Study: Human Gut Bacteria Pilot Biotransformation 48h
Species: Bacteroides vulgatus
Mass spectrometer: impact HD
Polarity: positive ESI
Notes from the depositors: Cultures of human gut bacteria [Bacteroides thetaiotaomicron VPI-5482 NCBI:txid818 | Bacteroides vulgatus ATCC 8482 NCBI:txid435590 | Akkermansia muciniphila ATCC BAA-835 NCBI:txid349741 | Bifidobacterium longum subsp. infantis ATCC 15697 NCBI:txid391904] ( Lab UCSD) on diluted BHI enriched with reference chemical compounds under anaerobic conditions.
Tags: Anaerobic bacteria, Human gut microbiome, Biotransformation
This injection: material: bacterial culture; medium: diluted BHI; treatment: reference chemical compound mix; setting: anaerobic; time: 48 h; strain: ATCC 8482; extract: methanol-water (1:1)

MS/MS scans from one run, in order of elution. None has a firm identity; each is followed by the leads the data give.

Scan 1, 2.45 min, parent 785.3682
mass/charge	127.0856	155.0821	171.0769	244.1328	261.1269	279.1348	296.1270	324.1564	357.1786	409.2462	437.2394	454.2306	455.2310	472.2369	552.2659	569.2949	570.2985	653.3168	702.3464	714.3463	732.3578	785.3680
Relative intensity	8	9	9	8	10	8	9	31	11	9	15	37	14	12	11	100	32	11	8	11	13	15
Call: Low-mass fragments fit 171.0769 C7H11N2O3+, 155.0821 C7H11N2O2+. No formula scored well. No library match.

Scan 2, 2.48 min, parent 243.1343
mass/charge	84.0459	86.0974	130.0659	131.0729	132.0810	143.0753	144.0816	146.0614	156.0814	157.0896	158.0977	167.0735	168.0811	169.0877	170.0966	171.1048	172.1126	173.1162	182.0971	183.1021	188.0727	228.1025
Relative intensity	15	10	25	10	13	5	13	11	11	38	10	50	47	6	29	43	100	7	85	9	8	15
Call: Ion formula C11H19N2O4+; adduct and structure open. This scan alone may not settle the call. Much of the strong signal is not assigned to this ion.

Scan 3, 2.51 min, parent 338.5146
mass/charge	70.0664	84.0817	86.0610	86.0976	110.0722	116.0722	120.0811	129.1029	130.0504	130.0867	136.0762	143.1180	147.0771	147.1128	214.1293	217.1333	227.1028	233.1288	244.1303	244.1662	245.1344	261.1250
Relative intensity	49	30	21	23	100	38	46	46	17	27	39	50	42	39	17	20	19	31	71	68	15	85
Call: Low-mass fragments fit 136.0762 C8H10NO+, 130.0867 C6H12NO2+, 130.0504 C5H8NO3+, 129.1029 C6H13N2O+, 120.0811 C8H10N+, 110.0722 C5H8N3+, 86.0610 C4H8NO+, 84.0817 C5H10N+. No formula scored well. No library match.

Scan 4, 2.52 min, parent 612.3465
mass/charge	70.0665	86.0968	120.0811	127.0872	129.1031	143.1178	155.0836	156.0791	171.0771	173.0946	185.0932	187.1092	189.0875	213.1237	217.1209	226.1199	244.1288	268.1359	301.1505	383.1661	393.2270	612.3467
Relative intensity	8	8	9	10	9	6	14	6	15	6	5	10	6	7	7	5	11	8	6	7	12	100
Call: Low-mass fragments fit 171.0771 C7H11N2O3+, 129.1031 C6H13N2O+, 127.0872 C6H11N2O+, 120.0811 C8H10N+, 86.0968 C5H12N+. No formula scored well. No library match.

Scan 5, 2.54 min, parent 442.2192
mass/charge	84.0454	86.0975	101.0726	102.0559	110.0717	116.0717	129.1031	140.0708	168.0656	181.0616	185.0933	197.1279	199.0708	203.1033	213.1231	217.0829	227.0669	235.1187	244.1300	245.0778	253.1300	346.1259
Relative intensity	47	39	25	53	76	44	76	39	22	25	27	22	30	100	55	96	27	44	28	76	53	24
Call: Ion formula probably C20H32N3O8+. This ion alone may not settle the call. Confidence 0.70.
Assigned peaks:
- 346.1259 C13H20N3O8+
- 253.1300 C10H21O7+
- 245.0778 C9H13N2O6+
- 244.1300 C10H18N3O4+
- 235.1187 C10H19O6+
- 227.0669 C9H11N2O5+
- 217.0829 C8H13N2O5+
- 203.1033 C8H15N2O4+
- 185.0933 C8H13N2O3+
- 181.0616 C8H9N2O3+
- 168.0656 C8H10NO3+
- 140.0708 C7H10NO2+
- 129.1031 C6H13N2O+
- 116.0717 C5H10NO2+
- 110.0717 C5H8N3+
- 102.0559 C4H8NO2+
- 86.0975 C5H12N+
- 84.0454 C4H6NO+

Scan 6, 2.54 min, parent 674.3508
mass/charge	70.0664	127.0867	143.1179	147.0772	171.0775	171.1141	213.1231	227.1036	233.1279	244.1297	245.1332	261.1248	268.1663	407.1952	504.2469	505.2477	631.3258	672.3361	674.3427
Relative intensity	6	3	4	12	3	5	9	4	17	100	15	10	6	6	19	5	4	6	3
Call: C32H48N7O9+; most likely C32H47N7O9 as [M+H]+. No structure assigned. Confidence 0.77.
Structure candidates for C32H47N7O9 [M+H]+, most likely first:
- 25% CC(N)C(=O)NC(C(=O)N1CCCC1C(=O)NC(Cc1ccc(O)cc1)C(=O)N1CCCC1C(=O)NC(CCC(N)=O)C(=O)O)C(C)C
- 4% CCC(C)C(NC(=O)CN)C(=O)N1CCCC1C(=O)NC(Cc1ccc(O)cc1)C(=O)N1CCCC1C(=O)NC(CCC(N)=O)C(=O)O (in silico)
- 71% something else
Assigned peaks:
- 504.2469 C24H34N5O7+
- 407.1952 C19H27N4O6+
- 268.1663 C13H22N3O3+
- 261.1248 C14H17N2O3+
- 244.1297 C10H18N3O4+
- 233.1279 C11H15N5O+•
- 227.1036 C10H15N2O4+
- 171.1141 C8H15N2O2+
- 147.0772 C5H11N2O3+
- 143.1179 C7H15N2O+
- 70.0664 C4H8N+

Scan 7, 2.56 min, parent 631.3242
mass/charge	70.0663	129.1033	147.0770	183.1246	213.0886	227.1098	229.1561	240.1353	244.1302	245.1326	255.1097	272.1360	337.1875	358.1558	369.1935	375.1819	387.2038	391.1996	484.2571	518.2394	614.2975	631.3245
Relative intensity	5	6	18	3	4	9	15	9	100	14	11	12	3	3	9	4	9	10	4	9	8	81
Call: C26H47N8O8S+; most likely C26H46N8O8S as [M+H]+. No structure assigned. This scan alone may not settle the call. Confidence 0.83.
Assigned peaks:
- 631.3245 C26H47N8O8S+ precursor
- 614.2975 C26H44N7O8S+
- 244.1302 C10H18N3O4+
- 240.1353 C11H18N3O3+
- 229.1561 C11H21N2O3+
- 147.0770 C5H11N2O3+
- 129.1033 C6H13N2O+
- 70.0663 C4H8N+

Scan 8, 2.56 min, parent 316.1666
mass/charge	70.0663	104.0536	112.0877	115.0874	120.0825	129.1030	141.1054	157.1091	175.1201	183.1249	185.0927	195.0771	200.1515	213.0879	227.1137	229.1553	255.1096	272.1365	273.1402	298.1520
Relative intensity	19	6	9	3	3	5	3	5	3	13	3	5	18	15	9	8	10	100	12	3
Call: Low-mass fragments fit 129.1030 C6H13N2O+, 112.0877 C5H10N3+. No formula scored well. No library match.

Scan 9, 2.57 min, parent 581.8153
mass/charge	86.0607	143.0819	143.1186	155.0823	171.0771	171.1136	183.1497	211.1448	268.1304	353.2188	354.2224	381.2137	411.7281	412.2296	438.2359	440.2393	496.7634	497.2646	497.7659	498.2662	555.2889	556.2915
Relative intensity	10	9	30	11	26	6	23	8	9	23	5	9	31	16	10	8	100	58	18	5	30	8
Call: Low-mass fragments fit 171.1136 C8H15N2O2+, 171.0771 C7H11N2O3+, 155.0823 C7H11N2O2+, 143.1186 C7H15N2O+, 143.0819 C6H11N2O2+, 86.0607 C4H8NO+. No formula scored well. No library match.

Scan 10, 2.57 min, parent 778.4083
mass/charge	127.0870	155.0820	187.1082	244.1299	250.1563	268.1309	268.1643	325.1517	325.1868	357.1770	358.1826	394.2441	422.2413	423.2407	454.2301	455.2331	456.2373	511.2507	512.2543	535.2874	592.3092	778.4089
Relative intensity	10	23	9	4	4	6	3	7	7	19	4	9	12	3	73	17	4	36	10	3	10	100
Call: C35H56N9O11+; most likely C35H55N9O11 as [M+H]+. No structure assigned. Confidence 0.71.
Structure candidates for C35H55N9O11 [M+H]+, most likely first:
- 11% CC(C)CC(NC(=O)C1CCCN1C(=O)CN)C(=O)NCC(=O)N1CCCC1C(=O)N1CC(O)CC1C(=O)NCC(=O)N1CCCC1C(=O)NC(C)C(=O)O (in silico)
- 89% something else
Assigned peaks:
- 778.4089 C35H56N9O11+ precursor
- 357.1770 C14H29O10+
- 325.1868 C14H29O8+
- 268.1643 C9H18N9O+
- 250.1563 C13H20N3O2+
- 244.1299 C10H18N3O4+
- 187.1082 C8H15N2O3+
- 155.0820 C7H11N2O2+
- 127.0870 C6H11N2O+

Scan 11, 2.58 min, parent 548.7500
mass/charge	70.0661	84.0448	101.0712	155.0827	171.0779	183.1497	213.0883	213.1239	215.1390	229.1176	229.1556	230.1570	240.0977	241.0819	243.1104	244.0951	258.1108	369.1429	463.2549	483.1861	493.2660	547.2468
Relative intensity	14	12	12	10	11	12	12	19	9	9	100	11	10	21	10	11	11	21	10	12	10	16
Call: Low-mass fragments fit 155.0827 C7H11N2O2+, 101.0712 C4H9N2O+, 84.0448 C4H6NO+, 70.0661 C4H8N+. No formula scored well. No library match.

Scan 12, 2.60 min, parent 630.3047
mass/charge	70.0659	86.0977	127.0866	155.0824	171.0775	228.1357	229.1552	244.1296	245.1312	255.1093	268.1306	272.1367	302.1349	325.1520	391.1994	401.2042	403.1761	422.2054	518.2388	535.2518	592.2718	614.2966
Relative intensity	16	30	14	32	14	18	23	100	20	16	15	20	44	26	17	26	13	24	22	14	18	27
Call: Low-mass fragments fit 171.0775 C7H11N2O3+, 155.0824 C7H11N2O2+, 70.0659 C4H8N+. No formula scored well. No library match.

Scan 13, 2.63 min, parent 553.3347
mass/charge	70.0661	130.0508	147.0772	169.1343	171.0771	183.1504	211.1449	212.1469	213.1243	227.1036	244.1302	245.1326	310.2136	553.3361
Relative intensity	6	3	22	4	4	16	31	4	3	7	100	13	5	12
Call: Tentatively CC(C)CC(N)C(=O)N1CCCC1C(=O)NC(C(=O)N1CCCC1C(=O)NC(CCC(N)=O)C(=O)O)C(C)C or a related isomer (C26H44N6O7, [M+H]+). Confidence 0.53.
Structure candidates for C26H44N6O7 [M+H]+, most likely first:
- 53% CC(C)CC(N)C(=O)N1CCCC1C(=O)NC(C(=O)N1CCCC1C(=O)NC(CCC(N)=O)C(=O)O)C(C)C
- 7% CCC(C)C(N)C(=O)N1CCCC1C(=O)NC(C(=O)N1CCCC1C(=O)NC(CCC(N)=O)C(=O)O)C(C)C (in silico)
- 40% something else
Assigned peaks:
- 553.3361 C26H45N6O7+ precursor
- 310.2136 C16H28N3O3+
- 244.1302 C10H18N3O4+
- 227.1036 C10H15N2O4+
- 211.1449 C11H19N2O2+
- 183.1504 C10H19N2O+
- 147.0772 C5H11N2O3+
- 70.0661 C4H8N+

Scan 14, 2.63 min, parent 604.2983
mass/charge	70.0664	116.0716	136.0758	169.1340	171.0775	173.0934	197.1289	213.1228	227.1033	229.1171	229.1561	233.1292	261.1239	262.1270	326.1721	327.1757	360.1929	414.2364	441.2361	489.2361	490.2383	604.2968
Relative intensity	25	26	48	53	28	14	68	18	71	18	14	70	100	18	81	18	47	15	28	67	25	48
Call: [M+H]+ of C29H41N5O9; probably beta-casochemotide-1, CC(C)C(NC(=O)C1CCCN1C(=O)C(N)Cc1ccc(O)cc1)C(=O)NC(CCC(=O)O)C(=O)N1CCCC1C(=O)O or a near isomer. Class: Polypeptides. Confidence 0.72.
Structure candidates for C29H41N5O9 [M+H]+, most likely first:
- 72% beta-casochemotide-1, CC(C)C(NC(=O)C1CCCN1C(=O)C(N)Cc1ccc(O)cc1)C(=O)NC(CCC(=O)O)C(=O)N1CCCC1C(=O)O
- 28% something else
Assigned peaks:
- 604.2968 C29H42N5O9+ precursor
- 489.2361 C24H33N4O7+
- 441.2361 C20H33N4O7+
- 414.2364 C18H32N5O6+
- 360.1929 C19H26N3O4+
- 326.1721 C15H24N3O5+
- 261.1239 C14H17N2O3+
- 233.1292 C13H17N2O2+
- 229.1561 C11H21N2O3+
- 229.1171 C8H15N5O3+•
- 227.1033 C10H15N2O4+
- 213.1228 C8H15N5O2+•
- 197.1289 C10H17N2O2+
- 173.0934 C7H13N2O3+
- 171.0775 C7H11N2O3+
- 169.1340 C9H17N2O+
- 136.0758 C8H10NO+
- 116.0716 C5H10NO2+
- 70.0664 C4H8N+

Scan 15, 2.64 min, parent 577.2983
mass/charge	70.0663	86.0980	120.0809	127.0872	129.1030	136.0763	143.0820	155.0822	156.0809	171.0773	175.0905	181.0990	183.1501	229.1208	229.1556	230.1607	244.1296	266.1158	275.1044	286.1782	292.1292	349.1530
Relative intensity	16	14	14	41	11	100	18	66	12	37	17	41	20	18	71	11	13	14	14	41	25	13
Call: C27H41N6O8+; most likely C27H40N6O8 as [M+H]+. No structure assigned. Class: Polypeptides. This scan alone may not settle the call. Confidence 0.87.
Assigned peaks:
- 349.1530 C16H21N4O5+
- 292.1292 C12H16N6O3+•
- 286.1782 C13H24N3O4+
- 244.1296 C10H18N3O4+
- 229.1556 C11H21N2O3+
- 229.1208 C11H13N6+
- 183.1501 C10H19N2O+
- 171.0773 C7H11N2O3+
- 156.0809 C11H10N+
- 155.0822 C7H11N2O2+
- 143.0820 C6H11N2O2+
- 136.0763 C8H10NO+
- 129.1030 C6H13N2O+
- 127.0872 C6H11N2O+
- 120.0809 C8H10N+
- 70.0663 C4H8N+

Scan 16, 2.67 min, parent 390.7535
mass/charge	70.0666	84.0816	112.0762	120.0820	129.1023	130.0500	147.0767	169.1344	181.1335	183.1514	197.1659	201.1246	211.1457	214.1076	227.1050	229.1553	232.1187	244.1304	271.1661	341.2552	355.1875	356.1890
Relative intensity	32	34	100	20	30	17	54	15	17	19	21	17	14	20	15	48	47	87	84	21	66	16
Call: Low-mass fragments fit 169.1344 C9H17N2O+, 147.0767 C5H11N2O3+, 130.0500 C5H8NO3+, 112.0762 C6H10NO+, 84.0816 C5H10N+. No formula scored well. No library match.

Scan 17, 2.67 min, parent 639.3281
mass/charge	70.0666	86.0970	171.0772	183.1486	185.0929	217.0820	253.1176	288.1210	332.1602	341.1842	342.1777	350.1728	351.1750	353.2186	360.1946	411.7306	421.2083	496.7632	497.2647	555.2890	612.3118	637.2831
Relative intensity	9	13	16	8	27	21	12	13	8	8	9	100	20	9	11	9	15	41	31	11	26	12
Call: Low-mass fragments fit 171.0772 C7H11N2O3+, 86.0970 C5H12N+. No formula scored well. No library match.

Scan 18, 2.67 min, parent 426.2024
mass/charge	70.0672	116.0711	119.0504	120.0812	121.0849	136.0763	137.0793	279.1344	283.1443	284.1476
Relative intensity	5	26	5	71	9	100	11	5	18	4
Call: [M+H]+ of C23H27N3O5; probably Phe-Tyr-Pro, NC(Cc1ccccc1)C(=O)NC(Cc1ccc(O)cc1)C(=O)N1CCCC1C(=O)O or a near isomer. Class: Carboxylic acids and derivatives. Confidence 0.75.
Structure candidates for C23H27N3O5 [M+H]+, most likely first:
- 75% Phe-Tyr-Pro, NC(Cc1ccccc1)C(=O)NC(Cc1ccc(O)cc1)C(=O)N1CCCC1C(=O)O
- 3% Tyr-Phe-Pro, NC(Cc1ccc(O)cc1)C(=O)NC(Cc1ccccc1)C(=O)N1CCCC1C(=O)O
- 22% something else
Assigned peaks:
- 279.1344 C14H19N2O4+
- 136.0763 C8H10NO+
- 120.0812 C8H10N+
- 119.0504 C8H7O+
- 116.0711 C5H10NO2+

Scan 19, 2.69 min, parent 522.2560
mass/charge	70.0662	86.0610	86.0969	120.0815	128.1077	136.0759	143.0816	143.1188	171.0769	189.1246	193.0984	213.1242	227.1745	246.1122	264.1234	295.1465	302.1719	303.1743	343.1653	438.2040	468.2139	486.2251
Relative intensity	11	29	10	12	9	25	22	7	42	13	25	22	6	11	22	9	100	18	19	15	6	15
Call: Ion formula probably C24H36N5O8+. Confidence 0.56.
Assigned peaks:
- 302.1719 C13H24N3O5+
- 295.1465 C18H19N2O2+
- 246.1122 C12H14N4O2+•
- 213.1242 C10H17N2O3+
- 193.0984 C10H13N2O2+
- 189.1246 C8H17N2O3+
- 171.0769 C7H11N2O3+
- 143.1188 C7H15N2O+
- 143.0816 C6H11N2O2+
- 136.0759 C8H10NO+
- 128.1077 C7H14NO+
- 120.0815 C8H10N+
- 86.0969 C5H12N+
- 86.0610 C4H8NO+
- 70.0662 C4H8N+

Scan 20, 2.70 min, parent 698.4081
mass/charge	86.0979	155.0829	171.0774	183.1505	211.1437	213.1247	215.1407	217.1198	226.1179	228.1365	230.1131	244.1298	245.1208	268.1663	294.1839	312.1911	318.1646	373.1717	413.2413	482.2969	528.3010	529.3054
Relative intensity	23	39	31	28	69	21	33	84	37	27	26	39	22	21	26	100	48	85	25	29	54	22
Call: C32H56N7O10+; most likely C32H55N7O10 as [M+H]+. No structure assigned. This scan alone may not settle the call. Confidence 0.83.
Assigned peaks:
- 528.3010 C19H42N7O10+
- 373.1717 C27H21N2+
- 318.1646 C8H24N5O8+
- 294.1839 C17H26O4+•
- 268.1663 C13H22N3O3+
- 244.1298 C10H18N3O4+
- 230.1131 C7H14N6O3+•
- 215.1407 C10H19N2O3+
- 213.1247 C10H17N2O3+
- 211.1437 C9H17N5O+•
- 183.1505 C10H19N2O+
- 171.0774 C7H11N2O3+
- 155.0829 C7H11N2O2+

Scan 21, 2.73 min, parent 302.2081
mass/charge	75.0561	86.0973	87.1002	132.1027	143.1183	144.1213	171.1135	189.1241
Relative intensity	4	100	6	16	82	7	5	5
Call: Tentatively Gly-Leu-Ile, CCC(C)C(NC(=O)C(CC(C)C)NC(=O)CN)C(=O)O or a related isomer (C14H27N3O4, [M+H]+). Confidence 0.50.
Structure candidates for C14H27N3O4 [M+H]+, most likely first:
- 17% Gly-Ile-Ile, CCC(C)C(NC(=O)C(NC(=O)CN)C(C)CC)C(=O)O
- 5% Gly-Leu-Ile, CCC(C)C(NC(=O)C(CC(C)C)NC(=O)CN)C(=O)O
- 4% Gly-Ile-Leu, CCC(C)C(NC(=O)CN)C(=O)NC(CC(C)C)C(=O)O
- 74% something else
Assigned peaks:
- 189.1241 C8H17N2O3+
- 171.1135 C8H15N2O2+
- 143.1183 C7H15N2O+
- 132.1027 C6H14NO2+
- 86.0973 C5H12N+

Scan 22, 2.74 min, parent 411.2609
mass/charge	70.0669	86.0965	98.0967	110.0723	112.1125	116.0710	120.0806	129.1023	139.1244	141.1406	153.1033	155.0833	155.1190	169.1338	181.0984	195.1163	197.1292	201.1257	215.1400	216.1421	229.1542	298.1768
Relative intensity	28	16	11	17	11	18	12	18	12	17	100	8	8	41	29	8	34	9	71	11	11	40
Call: C20H35N4O5+; most likely C20H34N4O5 as [M+H]+. No structure assigned. Confidence 0.88.
Assigned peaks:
- 298.1768 C14H24N3O4+
- 215.1400 C10H19N2O3+
- 197.1292 C10H17N2O2+
- 181.0984 C9H13N2O2+
- 169.1338 C9H17N2O+
- 155.1190 C8H15N2O+
- 153.1033 C8H13N2O+
- 139.1244 C8H15N2+
- 129.1023 C6H13N2O+
- 120.0806 C8H10N+
- 116.0710 C5H10NO2+
- 112.1125 C7H14N+
- 110.0723 C5H8N3+
- 98.0967 C6H12N+
- 86.0965 C5H12N+
